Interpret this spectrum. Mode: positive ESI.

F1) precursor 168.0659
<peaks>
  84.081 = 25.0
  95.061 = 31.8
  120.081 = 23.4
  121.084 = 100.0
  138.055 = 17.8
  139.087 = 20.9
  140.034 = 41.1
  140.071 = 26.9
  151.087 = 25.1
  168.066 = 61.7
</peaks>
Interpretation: Best ion formula, uncertain: C8H10NO3+. Elutes at 28 s.

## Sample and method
Organism: Rattus norvegicus
Acquired on: Q Exactive
Latitude and longitude as deposited: 42.06 N, 87.67 W
Method: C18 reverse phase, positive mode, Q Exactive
Treatment: prebiotic diet (GOS and polydextrose)
Material: feces
Time: time point 1
Strain: Sprague Dawley
Extract: methanol-water methanol-water (1:1)
Project: ONR Primary - Stool and Plasma
Tags: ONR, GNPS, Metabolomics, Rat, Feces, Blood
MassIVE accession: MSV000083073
